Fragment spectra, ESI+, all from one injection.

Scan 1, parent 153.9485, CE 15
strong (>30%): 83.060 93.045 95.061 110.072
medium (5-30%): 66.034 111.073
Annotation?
No confident match or formula. Observed at 0.7 min.

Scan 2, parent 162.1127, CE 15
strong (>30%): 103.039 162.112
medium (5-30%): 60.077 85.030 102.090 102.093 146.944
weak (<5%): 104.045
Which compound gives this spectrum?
Composition C7H16NO3+; not identified further. A better scan would help confirm this. Observed at 0.8 min.

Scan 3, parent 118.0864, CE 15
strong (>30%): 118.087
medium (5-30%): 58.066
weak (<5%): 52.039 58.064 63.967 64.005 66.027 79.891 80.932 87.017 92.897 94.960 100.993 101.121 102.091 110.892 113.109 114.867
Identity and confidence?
Losses from the precursor: C2H4O2 to 58.066. Observed at 0.8 min.

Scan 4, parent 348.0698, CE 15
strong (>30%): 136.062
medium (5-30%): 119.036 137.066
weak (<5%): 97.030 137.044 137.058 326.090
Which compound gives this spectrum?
Likely adenosine 5'-monophosphate, Nc1ncnc2c1ncn2C1OC(COP(=O)(O)O)C(O)C1O (C10H14N5O7P, [M+H]+). Likely class: Purine nucleotides. Observed at 0.9 min.
Annotated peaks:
119.036 = C5H3N4+
136.062 = C5H6N5+ protonated adenine
Possible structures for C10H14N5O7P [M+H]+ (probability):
77% adenosine 5'-monophosphate, Nc1ncnc2c1ncn2C1OC(COP(=O)(O)O)C(O)C1O
5% 2'-Adenylic acid, Nc1ncnc2c1ncn2C1OC(CO)C(O)C1OP(=O)(O)O
4% 3'-AMP, Nc1ncnc2c1ncn2C1OC(CO)C(OP(=O)(O)O)C1O
3% 7-(5-O-phosphono-ribofuranosyl)-7H-purin-2-amine, N=c1nc2ncn(C3OC(COP(=O)(O)O)C(O)C3O)c2c[nH]1
11% something else

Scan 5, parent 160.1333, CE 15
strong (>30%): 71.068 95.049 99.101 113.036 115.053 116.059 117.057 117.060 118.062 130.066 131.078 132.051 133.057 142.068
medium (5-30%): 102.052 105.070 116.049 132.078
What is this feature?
Unassigned. Observed at 0.9 min.

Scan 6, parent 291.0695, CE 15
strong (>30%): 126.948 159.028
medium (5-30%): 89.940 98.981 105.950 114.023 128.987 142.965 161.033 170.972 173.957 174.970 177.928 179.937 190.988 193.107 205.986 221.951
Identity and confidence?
Composition C10H12N4NaO5+; not identified further. A better scan would help confirm this. Some main peaks are unassigned, so the spectrum may be mixed. Observed at 0.9 min.

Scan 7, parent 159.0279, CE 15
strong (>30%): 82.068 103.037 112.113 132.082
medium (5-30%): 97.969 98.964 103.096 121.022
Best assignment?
Tentative composition C5H4N4NaO+. This ion alone may not settle the call. Observed at 1.0 min.

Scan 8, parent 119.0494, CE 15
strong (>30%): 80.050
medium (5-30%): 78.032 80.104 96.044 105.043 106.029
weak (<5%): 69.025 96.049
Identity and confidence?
Tentative composition C8H7O+. Possibly formed in the source. Some main peaks are unassigned, so the spectrum may be mixed. Observed at 1.2 min.

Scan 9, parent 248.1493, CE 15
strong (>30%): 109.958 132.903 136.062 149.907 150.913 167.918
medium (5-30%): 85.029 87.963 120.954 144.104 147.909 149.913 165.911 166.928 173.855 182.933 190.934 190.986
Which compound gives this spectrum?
Tentative composition C11H22NO5+. A better scan would help confirm this. Some main peaks are unassigned, so the spectrum may be mixed. Observed at 1.2 min.

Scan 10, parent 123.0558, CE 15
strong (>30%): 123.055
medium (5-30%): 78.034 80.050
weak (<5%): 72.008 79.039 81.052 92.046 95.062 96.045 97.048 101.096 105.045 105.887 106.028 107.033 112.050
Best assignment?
Losses from the precursor: HCN to 96.045, HNCO to 80.050, CH3NO to 78.034. Observed at 1.2 min.

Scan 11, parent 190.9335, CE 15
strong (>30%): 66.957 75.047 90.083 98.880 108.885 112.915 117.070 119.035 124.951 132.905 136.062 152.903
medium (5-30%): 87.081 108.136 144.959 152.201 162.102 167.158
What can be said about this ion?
No confident match or formula. Observed at 1.3 min.

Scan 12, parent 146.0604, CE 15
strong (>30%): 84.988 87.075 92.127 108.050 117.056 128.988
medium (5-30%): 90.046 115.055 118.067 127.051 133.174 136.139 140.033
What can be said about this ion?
Composition C9H8NO+; not identified further. A better scan would help confirm this. Some main peaks are unassigned, so the spectrum may be mixed. Observed at 1.4 min.

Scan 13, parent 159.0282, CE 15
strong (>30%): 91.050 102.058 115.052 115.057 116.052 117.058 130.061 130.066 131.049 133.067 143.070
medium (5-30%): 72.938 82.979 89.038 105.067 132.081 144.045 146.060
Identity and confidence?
Unassigned. Observed at 1.6 min.

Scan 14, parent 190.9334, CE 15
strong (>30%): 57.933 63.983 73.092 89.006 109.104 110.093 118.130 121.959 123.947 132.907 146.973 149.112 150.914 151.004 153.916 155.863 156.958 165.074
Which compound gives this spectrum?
Not annotated. Observed at 1.7 min.

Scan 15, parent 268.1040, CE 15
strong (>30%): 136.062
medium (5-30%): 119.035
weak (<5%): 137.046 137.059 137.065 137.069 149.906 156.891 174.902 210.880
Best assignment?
Likely Adenosine, Nc1ncnc2c1ncn2C1OC(CO)C(O)C1O (C10H13N5O4, [M+H]+). A better scan would help confirm this. Observed at 1.7 min.
Annotated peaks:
136.062 = C5H6N5+ protonated adenine
Possible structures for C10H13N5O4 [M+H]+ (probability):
72% Adenosine, Nc1ncnc2c1ncn2C1OC(CO)C(O)C1O
28% something else

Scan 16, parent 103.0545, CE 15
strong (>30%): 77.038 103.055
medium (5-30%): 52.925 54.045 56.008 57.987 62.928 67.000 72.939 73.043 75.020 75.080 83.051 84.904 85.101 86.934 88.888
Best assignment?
Composition C8H7+; not identified further. Possibly formed in the source. Observed at 1.9 min.

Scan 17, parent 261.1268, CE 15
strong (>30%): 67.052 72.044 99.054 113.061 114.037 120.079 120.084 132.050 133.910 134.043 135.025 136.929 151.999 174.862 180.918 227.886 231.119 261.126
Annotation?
Tentative composition C11H21N2O3S+. Possibly formed in the source. Some main peaks are unassigned, so the spectrum may be mixed. Observed at 2.1 min.

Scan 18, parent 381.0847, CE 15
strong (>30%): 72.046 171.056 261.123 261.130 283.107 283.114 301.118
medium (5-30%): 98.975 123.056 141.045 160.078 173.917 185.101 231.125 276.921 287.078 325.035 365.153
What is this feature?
C11H23N2NaO7PS+; most likely C11H23N2O7PS as [M+Na]+. No structure assigned. Observed at 2.1 min.
Annotated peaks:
123.056 = C6H7N2O+
185.101 = C10H17OS+
283.107 = C9H20N2O6P+ loss of C2H3NaOS
287.078 = C9H17N2NaO5P+ loss of C2H6O2S
301.118 = C9H22N2O7P+ loss of C2HNaS
Possible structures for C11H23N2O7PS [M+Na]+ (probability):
47% Phosphopantetheine, CC(C)(COP(=O)(O)O)C(O)C(=O)NCCC(=O)NCCS
5% 4'-Phosphopantetheine, CC(C)(COO[PH](=O)O)C(O)C(=O)NCCC(=O)NCCS
48% something else

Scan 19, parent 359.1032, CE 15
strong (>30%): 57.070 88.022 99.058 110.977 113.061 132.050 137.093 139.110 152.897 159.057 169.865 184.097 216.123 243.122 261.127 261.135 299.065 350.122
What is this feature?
C11H24N2O7PS+; most likely C11H23N2O7PS as [M+H]+. No structure assigned. Observed at 2.1 min.

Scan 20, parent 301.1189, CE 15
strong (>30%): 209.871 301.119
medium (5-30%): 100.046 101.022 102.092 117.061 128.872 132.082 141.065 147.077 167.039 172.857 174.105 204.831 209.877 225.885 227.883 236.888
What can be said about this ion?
No annotation. Observed at 2.2 min.

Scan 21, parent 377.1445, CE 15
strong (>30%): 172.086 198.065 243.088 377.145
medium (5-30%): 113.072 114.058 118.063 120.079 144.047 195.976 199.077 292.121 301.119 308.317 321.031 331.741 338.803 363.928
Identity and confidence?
Likely Riboflavin, Cc1cc2nc3c(=O)[nH]c(=O)nc-3n(CC(O)C(O)C(O)CO)c2cc1C (C17H20N4O6, [M+H]+). Likely class: Pteridines and derivatives. A better scan would help confirm this. Observed at 2.3 min.
Annotated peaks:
113.072 = C5H9N2O+
301.119 = C16H17N2O4+ loss of CH4N2O2
377.145 = C17H21N4O6+ precursor
Possible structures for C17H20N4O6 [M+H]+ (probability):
73% Riboflavin, Cc1cc2nc3c(=O)[nH]c(=O)nc-3n(CC(O)C(O)C(O)CO)c2cc1C
5% Cc1cc2nc(-c3nnco3)c(=O)n(CC(O)C(O)C(O)CO)c2cc1C
4% Cc1cc2nc3[nH]c(=O)n(CC(O)C(O)C(O)CO)c(=O)c3nc2cc1C
18% something else

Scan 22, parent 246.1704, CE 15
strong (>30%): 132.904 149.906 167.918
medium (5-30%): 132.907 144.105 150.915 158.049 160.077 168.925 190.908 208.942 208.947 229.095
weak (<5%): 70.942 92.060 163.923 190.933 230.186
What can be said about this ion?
Tentative composition C12H24NO4+. A better scan would help confirm this. Some main peaks are unassigned, so the spectrum may be mixed. Observed at 2.3 min.

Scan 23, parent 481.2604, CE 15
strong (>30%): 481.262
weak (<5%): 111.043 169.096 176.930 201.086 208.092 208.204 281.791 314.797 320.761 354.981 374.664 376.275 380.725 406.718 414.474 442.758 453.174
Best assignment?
Tentative composition C20H42NaO11+. This ion alone may not settle the call. Observed at 2.6 min.

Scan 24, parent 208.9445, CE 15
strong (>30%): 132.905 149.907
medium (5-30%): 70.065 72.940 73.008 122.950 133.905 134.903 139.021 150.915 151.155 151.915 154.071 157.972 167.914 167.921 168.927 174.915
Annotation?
Likely inorganic or metal-containing ion. Observed at 2.8 min.

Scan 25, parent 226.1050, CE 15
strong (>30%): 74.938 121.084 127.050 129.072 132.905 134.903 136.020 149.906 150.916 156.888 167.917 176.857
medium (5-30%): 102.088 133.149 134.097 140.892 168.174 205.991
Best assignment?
Unassigned. Observed at 3.2 min.

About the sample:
MS platform: Waters SYNAPT G2-S
